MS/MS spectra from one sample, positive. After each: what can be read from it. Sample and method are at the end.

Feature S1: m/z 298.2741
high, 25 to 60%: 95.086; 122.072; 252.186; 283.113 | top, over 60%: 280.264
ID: Composition C18H36NO2+; not identified further. Elutes at 878 s.

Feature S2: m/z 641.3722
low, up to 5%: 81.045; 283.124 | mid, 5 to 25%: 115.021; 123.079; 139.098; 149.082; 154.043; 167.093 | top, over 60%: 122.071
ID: Low-mass fragments fit 167.093 C7H11N4O+, 149.082 C7H9N4+, 139.098 C6H11N4+, 122.071 C6H8N3+. No confident formula. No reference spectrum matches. Elutes at 883 s.

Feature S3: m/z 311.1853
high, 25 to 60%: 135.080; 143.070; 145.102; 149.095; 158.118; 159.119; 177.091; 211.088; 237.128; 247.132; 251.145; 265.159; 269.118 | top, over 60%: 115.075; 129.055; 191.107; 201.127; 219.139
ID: Tentative composition C17H27O5+. (p = 0.82). Elutes at 874 s.
Chance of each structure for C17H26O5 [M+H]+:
14% 3-O-Ethyllactarolide B, CCOC1(C)CC2=C(C(=O)OC2O)C(O)C2CC(C)(C)CC21
7% 3-O-Ethyllactarolide A, CCOC1(C)CC2=C(C(O)OC2=O)C(O)C2CC(C)(C)CC21
79% none of these
Peaks:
247.132 C15H19O3+
219.139 C14H19O2+
201.127 C14H17O+
191.107 C12H15O2+
177.091 C11H13O2+
149.095 C10H13O+
145.102 C11H13+
143.070 C7H11O3+
135.080 C9H11O+
129.055 C6H9O3+
115.075 C6H11O2+

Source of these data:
Source given for the study: environmental samples
Mass spectrometer: Q Exactive
Preparation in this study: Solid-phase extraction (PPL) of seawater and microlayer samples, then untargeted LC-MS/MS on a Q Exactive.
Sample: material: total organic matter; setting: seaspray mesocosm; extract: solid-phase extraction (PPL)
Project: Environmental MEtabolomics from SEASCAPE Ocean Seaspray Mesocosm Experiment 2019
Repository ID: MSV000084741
